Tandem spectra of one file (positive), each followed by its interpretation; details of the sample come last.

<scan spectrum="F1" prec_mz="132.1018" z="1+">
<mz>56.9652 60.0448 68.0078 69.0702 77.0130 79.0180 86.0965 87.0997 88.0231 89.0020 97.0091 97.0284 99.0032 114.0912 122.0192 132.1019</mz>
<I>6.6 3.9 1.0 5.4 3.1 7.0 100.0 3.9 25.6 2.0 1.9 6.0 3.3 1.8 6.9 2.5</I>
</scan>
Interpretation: [M+H]+ of C6H13NO2; a weak lead is Leucine, CC(C)CC(N)C(=O)O or something close to it. Confidence 0.50. RT 4.8 min.
Peak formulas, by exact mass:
  m/z 69.0702 C5H9+ loss of CH5NO2
  m/z 86.0965 C5H12N+ loss of CH2O2
  m/z 132.1019 C6H14NO2+ precursor
Possible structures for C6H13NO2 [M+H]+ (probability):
  Leucine, CC(C)CC(N)C(=O)O (50%)
  Isoleucine, CCC(C)C(N)C(=O)O (8%)
  Norleucine, CCCCC(N)C(=O)O (3%)
  something else (39%)

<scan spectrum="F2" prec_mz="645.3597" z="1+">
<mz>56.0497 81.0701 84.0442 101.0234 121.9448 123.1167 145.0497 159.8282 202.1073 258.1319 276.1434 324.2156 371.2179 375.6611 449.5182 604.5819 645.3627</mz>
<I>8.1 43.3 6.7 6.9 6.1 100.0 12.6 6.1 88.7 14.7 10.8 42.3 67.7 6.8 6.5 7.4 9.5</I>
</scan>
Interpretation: Small ions: 145.0497 C6H9O4+, 123.1167 C9H15+, 101.0234 C4H5O3+, 84.0442 C4H6NO+, 81.0701 C6H9+, 56.0497 C3H6N+. No confident formula. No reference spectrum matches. RT 4.8 min.

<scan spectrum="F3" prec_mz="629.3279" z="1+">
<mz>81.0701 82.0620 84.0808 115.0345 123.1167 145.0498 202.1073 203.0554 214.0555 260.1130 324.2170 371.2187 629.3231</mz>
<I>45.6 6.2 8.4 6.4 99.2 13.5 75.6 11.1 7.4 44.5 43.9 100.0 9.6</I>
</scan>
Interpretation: Small ions: 145.0498 C6H9O4+, 123.1167 C9H15+, 84.0808 C5H10N+, 81.0701 C6H9+. Formula candidates: C30H49N2O12+ (92% of fragment height). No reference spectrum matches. RT 4.8 min.

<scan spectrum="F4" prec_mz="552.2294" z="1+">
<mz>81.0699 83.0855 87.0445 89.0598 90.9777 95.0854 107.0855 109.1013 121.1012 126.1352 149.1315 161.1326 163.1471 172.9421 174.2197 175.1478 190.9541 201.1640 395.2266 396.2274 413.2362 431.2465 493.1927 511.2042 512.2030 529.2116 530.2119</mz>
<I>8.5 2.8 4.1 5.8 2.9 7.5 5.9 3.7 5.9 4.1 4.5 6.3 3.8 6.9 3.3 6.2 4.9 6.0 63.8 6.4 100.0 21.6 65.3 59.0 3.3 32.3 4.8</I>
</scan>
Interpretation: Small ions: 161.1326 C12H17+, 121.1012 C9H13+, 107.0855 C8H11+, 95.0854 C7H11+, 89.0598 C4H9O2+, 81.0699 C6H9+. No confident formula. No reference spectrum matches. RT 4.7 min.

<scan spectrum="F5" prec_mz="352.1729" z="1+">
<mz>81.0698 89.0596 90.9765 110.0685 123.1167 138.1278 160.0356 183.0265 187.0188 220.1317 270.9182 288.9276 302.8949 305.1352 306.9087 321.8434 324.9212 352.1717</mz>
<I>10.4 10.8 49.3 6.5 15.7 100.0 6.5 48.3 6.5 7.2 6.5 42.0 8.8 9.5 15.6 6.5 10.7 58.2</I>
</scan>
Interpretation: Best ion formula, uncertain: C16H27NNaO6+. This ion alone may not settle the call. Confidence 0.79. RT 4.8 min.
Peak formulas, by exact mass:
  m/z 81.0698 C6H9+
  m/z 89.0596 C4H9O2+
  m/z 123.1167 C9H15+
  m/z 138.1278 C9H16N+
  m/z 183.0265 C6H8NaO5+ loss of C10H19NO
  m/z 220.1317 C11H19NNaO2+ loss of C5H8O4
  m/z 305.1352 C15H22NaO5+ loss of CH5NO
  m/z 352.1717 C16H27NNaO6+ precursor

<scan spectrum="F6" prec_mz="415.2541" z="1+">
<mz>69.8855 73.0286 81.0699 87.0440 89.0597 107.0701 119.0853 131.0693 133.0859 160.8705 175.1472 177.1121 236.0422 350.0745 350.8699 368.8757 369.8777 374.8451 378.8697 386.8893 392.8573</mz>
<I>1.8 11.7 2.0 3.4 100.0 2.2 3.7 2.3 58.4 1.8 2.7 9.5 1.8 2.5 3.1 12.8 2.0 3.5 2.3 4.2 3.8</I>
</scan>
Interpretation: Tentatively Nonaethylene glycol, OCCOCCOCCOCCOCCOCCOCCOCCOCCO (C18H38O10, [M+H]+). Confidence 0.60. RT 4.8 min.
Peak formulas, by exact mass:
  m/z 73.0286 C3H5O2+
  m/z 89.0597 C4H9O2+
  m/z 133.0859 C6H13O3+
  m/z 177.1121 C8H17O4+
Possible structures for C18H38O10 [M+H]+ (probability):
  Nonaethylene glycol, OCCOCCOCCOCCOCCOCCOCCOCCOCCO (60%)
  something else (40%)

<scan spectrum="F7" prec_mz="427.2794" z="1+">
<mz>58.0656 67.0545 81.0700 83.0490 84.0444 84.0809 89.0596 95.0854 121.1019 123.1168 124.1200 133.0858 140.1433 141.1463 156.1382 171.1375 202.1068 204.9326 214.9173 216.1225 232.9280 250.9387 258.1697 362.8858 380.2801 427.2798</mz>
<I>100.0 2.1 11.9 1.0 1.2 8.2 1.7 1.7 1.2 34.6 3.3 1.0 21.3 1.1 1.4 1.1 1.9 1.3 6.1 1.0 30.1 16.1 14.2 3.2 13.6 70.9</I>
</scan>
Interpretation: Ion C22H39N2O6+, likely [M+H]+ of C22H38N2O6; structure open. Confidence 0.74. RT 4.7 min.
Peak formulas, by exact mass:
  m/z 58.0656 C3H8N+
  m/z 81.0700 C6H9+
  m/z 84.0809 C5H10N+
  m/z 123.1168 C9H15+
  m/z 140.1433 C9H18N+
  m/z 258.1697 C13H24NO4+ loss of C9H15NO2
  m/z 427.2798 C22H39N2O6+ precursor

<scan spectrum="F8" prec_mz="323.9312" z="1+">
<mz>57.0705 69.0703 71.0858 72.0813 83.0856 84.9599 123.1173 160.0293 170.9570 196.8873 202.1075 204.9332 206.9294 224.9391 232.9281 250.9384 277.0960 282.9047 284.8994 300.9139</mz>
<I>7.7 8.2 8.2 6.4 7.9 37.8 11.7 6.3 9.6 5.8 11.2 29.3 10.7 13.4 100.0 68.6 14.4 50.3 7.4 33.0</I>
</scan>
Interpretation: Likely inorganic or metal-containing ion. Confidence 0.80. RT 4.8 min.

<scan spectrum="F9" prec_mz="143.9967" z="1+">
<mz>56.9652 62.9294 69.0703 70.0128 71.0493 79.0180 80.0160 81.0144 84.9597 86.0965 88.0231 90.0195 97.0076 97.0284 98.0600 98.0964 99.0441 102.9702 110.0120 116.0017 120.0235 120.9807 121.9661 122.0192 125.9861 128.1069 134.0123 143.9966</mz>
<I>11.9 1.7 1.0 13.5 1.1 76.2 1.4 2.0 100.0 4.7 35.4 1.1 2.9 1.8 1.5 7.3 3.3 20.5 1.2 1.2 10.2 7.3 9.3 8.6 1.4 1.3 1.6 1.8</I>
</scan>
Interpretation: Small ions: 79.0180 C5H3O+. No confident formula. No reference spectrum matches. RT 4.8 min.

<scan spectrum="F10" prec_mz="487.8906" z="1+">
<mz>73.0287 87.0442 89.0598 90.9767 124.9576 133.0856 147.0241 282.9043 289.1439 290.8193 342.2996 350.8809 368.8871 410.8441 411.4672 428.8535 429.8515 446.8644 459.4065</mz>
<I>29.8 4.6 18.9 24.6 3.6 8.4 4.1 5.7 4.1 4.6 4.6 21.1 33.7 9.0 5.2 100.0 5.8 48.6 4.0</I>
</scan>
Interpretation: Likely inorganic or metal-containing ion. Confidence 0.80. RT 4.7 min.

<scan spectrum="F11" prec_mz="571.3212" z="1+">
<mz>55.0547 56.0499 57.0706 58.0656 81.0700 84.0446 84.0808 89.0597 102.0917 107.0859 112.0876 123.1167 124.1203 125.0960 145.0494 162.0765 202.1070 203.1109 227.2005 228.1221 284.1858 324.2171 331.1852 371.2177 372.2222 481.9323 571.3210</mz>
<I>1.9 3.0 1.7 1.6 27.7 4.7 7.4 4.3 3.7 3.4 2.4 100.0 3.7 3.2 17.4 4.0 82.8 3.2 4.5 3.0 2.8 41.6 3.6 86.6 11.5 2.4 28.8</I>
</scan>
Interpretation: Small ions: 145.0494 C6H9O4+, 123.1167 C9H15+, 84.0808 C5H10N+, 81.0700 C6H9+. No confident formula. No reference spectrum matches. RT 4.7 min.

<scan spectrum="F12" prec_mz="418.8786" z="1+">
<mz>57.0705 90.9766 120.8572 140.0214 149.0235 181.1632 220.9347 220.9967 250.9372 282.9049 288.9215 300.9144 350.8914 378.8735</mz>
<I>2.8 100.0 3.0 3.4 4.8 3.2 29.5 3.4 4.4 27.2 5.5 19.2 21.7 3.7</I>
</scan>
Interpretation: Likely inorganic or metal-containing ion. Confidence 0.80. RT 4.9 min.

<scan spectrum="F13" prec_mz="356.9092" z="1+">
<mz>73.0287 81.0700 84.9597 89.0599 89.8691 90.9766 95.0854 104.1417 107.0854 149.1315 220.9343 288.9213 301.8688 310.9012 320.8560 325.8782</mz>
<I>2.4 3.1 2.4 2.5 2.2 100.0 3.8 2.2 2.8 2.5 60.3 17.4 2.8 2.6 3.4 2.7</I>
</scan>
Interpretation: Likely inorganic or metal-containing ion. A better scan would help confirm this. Confidence 0.78. RT 4.8 min.

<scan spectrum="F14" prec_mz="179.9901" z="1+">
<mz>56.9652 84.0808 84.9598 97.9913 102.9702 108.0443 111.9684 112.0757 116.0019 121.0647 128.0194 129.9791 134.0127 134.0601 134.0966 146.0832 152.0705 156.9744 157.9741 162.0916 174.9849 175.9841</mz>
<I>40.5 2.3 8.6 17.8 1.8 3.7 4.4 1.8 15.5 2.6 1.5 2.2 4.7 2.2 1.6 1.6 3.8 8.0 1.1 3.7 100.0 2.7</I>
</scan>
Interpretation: Reads as calcium adduct ion (CaC5H6N3S+). Confidence 0.62. RT 4.7 min.

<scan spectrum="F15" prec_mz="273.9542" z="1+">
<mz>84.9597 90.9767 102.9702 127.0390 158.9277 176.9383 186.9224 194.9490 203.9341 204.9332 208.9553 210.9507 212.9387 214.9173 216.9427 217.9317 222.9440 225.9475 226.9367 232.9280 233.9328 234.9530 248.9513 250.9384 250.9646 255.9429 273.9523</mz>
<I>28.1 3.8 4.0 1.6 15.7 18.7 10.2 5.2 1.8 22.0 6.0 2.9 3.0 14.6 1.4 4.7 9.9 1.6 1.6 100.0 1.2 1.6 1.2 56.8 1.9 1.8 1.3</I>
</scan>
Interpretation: Likely inorganic or metal-containing ion. Confidence 0.80. RT 4.8 min.

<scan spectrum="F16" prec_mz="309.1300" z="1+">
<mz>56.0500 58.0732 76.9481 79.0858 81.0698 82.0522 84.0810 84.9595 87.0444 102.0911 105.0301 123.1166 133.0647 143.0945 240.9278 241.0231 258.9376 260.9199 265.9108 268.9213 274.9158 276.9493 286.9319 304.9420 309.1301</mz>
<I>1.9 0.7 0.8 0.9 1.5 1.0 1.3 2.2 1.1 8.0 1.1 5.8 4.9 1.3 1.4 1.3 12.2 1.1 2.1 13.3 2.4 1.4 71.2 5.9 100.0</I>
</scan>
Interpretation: Best ion formula, uncertain: C14H22NaO6+. A better scan would help confirm this. RT 4.8 min.

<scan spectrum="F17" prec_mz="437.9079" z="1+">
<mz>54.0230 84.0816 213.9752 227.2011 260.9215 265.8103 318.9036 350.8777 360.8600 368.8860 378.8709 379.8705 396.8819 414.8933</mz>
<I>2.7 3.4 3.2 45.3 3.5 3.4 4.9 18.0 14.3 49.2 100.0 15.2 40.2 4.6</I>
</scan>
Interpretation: Likely inorganic or metal-containing ion. Confidence 0.80. RT 4.8 min.

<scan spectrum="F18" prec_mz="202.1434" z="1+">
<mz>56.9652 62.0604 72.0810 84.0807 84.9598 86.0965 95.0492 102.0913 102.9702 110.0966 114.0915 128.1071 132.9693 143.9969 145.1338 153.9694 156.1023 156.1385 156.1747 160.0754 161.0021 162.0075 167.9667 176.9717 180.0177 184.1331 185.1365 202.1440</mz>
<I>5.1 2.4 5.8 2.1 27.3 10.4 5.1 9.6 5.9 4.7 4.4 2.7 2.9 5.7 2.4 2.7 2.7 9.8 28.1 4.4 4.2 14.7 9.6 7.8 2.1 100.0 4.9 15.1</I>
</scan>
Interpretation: Best ion formula, uncertain: C10H20NO3+. Confidence 0.88. RT 4.8 min.
Peak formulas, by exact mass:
  m/z 72.0810 C4H10N+ loss of C6H10O3
  m/z 86.0965 C5H12N+ loss of C5H8O3
  m/z 95.0492 C6H7O+ loss of C4H13NO2
  m/z 102.0913 C5H12NO+ loss of C5H8O2
  m/z 110.0966 C7H12N+ loss of C3H8O3
  m/z 114.0915 C6H12NO+ loss of C4H8O2
  m/z 156.1385 C9H18NO+ loss of CH2O2
  m/z 184.1331 C10H18NO2+ loss of H2O
  m/z 202.1440 C10H20NO3+ precursor

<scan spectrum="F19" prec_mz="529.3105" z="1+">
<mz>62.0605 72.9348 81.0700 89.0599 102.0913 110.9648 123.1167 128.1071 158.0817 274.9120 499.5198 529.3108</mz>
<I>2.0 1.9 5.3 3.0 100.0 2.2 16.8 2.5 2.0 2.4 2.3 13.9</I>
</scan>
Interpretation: Small ions: 123.1167 C9H15+, 102.0913 C5H12NO+, 81.0700 C6H9+. No confident formula. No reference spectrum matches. RT 4.8 min.

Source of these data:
Mass spectrometer: Q Exactive
Study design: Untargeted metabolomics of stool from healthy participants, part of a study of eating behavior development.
Run type: blank
Method: C18 RP-UHPLC, Q Exactive, positive mode
Project: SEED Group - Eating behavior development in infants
Keywords: Metabolomics
